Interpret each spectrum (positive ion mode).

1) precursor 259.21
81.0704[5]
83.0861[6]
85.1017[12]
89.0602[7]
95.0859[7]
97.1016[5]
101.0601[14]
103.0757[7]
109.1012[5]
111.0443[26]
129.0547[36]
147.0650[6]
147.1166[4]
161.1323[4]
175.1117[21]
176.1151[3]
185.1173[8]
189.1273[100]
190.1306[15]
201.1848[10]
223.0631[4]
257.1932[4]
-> Low-mass fragments fit 85.1017 C6H13+, 83.0861 C6H11+. Retention 9.5 min.

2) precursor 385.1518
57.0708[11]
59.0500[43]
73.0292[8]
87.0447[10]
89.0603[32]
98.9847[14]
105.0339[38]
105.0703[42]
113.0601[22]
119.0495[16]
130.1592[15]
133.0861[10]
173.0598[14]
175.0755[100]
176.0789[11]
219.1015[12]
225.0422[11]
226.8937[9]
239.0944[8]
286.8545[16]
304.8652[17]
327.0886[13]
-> Low-mass fragments fit 133.0861 C6H13O3+, 130.1592 C8H20N+, 113.0601 C6H9O2+, 105.0703 C8H9+, 89.0603 C4H9O2+, 87.0447 C4H7O2+, 73.0292 C3H5O2+, 59.0500 C3H7O+. Possible markers: 89.0603 (polyethylene glycol unit). Retention 9.5 min.

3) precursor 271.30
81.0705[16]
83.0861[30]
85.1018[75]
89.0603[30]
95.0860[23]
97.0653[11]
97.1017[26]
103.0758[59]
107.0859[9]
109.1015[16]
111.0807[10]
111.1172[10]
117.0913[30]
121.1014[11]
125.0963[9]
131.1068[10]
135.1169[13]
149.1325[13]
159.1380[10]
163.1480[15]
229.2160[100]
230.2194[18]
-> Low-mass fragments fit 85.1018 C6H13+. Retention 9.5 min.

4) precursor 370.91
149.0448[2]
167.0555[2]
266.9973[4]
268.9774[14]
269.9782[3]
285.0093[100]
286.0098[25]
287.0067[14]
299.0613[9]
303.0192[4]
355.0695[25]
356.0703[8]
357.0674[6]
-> Reads as siloxane background ion. Retention 9.4 min.

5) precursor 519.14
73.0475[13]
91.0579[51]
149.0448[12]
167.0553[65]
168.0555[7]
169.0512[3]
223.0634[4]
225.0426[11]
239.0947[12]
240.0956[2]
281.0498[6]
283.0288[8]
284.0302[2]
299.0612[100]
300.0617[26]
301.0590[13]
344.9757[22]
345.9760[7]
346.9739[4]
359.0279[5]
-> Reads as siloxane background ion. Retention 9.5 min.

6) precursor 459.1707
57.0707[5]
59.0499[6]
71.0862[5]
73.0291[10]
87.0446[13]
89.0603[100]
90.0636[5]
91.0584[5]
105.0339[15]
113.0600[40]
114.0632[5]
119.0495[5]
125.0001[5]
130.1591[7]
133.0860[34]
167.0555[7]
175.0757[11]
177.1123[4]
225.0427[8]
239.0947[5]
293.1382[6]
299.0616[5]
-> Low-mass fragments fit 130.1591 C8H20N+, 113.0600 C6H9O2+, 89.0603 C4H9O2+, 87.0446 C4H7O2+, 73.0291 C3H5O2+, 59.0499 C3H7O+. Possible markers: 89.0603 (polyethylene glycol unit). Retention 9.4 min.

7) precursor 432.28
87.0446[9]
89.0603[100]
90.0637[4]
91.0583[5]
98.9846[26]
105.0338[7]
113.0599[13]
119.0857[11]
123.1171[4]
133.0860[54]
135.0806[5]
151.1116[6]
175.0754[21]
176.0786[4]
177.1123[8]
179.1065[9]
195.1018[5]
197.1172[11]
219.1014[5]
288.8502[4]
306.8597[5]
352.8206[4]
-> Low-mass fragments fit 135.0806 C9H11O+, 119.0857 C9H11+, 113.0599 C6H9O2+, 89.0603 C4H9O2+, 87.0446 C4H7O2+. Possible markers: 89.0603 (polyethylene glycol unit). Retention 9.4 min.

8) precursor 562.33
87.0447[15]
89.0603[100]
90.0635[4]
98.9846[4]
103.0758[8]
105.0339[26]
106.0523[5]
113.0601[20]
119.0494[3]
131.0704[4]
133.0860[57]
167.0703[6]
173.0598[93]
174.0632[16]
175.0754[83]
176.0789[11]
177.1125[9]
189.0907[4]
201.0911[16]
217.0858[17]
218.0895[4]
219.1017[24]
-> Low-mass fragments fit 113.0601 C6H9O2+, 103.0758 C5H11O2+, 89.0603 C4H9O2+, 87.0447 C4H7O2+. Possible markers: 89.0603 (polyethylene glycol unit). Retention 9.4 min.

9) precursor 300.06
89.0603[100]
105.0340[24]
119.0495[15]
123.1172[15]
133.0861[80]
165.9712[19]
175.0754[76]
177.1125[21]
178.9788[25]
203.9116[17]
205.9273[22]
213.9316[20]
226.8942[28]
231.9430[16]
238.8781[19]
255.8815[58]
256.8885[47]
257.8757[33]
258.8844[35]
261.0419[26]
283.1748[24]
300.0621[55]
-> Low-mass fragments fit 89.0603 C4H9O2+. Possible markers: 89.0603 (polyethylene glycol unit). Retention 9.5 min.

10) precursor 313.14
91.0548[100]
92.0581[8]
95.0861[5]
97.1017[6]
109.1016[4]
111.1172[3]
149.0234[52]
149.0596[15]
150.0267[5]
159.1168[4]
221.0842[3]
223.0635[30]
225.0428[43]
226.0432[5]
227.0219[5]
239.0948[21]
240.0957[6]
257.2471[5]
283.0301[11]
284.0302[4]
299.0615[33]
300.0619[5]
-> Low-mass fragments fit 97.1017 C7H13+, 91.0548 C7H7+. Possible markers: 91.0548 (benzyl or tropylium). Retention 9.5 min.

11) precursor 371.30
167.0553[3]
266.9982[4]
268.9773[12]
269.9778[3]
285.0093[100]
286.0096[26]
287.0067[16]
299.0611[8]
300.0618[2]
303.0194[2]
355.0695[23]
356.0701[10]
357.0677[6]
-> Reads as siloxane background ion. Retention 9.5 min.

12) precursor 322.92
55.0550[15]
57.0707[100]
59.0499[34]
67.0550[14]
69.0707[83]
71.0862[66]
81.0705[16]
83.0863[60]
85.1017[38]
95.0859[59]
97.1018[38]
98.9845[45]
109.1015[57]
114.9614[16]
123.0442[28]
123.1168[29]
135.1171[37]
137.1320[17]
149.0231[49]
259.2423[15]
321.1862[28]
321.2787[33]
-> Low-mass fragments fit 109.1015 C8H13+, 97.1018 C7H13+, 95.0859 C7H11+, 85.1017 C6H13+, 83.0863 C6H11+, 81.0705 C6H9+, 71.0862 C5H11+, 69.0707 C5H9+, 67.0550 C5H7+, 59.0499 C3H7O+, 57.0707 C4H9+, 55.0550 C4H7+. Retention 9.3 min.

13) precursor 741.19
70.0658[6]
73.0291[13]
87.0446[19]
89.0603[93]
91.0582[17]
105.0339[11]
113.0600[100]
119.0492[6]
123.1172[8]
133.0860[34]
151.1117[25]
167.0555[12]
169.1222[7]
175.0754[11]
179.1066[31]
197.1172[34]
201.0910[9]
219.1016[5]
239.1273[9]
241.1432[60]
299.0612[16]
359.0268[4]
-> Low-mass fragments fit 123.1172 C9H15+, 113.0600 C6H9O2+, 89.0603 C4H9O2+, 87.0446 C4H7O2+, 73.0291 C3H5O2+, 70.0658 C4H8N+. Possible markers: 89.0603 (polyethylene glycol unit). Retention 9.4 min.

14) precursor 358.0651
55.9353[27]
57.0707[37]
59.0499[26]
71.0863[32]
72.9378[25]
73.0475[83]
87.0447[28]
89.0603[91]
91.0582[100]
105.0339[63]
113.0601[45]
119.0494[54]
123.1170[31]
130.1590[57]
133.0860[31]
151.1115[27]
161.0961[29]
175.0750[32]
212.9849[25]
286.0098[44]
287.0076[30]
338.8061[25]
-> Low-mass fragments fit 130.1590 C8H20N+, 123.1170 C9H15+, 113.0601 C6H9O2+, 89.0603 C4H9O2+, 87.0447 C4H7O2+, 71.0863 C5H11+, 59.0499 C3H7O+, 57.0707 C4H9+. Possible markers: 89.0603 (polyethylene glycol unit). Retention 9.4 min.

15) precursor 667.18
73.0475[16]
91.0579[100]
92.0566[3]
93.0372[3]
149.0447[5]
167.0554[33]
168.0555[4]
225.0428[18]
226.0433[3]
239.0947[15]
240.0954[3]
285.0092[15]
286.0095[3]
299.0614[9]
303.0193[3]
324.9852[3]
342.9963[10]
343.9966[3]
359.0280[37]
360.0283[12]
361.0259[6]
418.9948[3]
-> Reads as siloxane background ion. Retention 9.5 min.

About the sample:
Organism or sample type: Theonella swinhoei
Instrument: Q Exactive
Preparation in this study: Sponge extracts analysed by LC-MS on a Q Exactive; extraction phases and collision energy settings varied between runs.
Study: Theonella swinhoei (white chemotype)
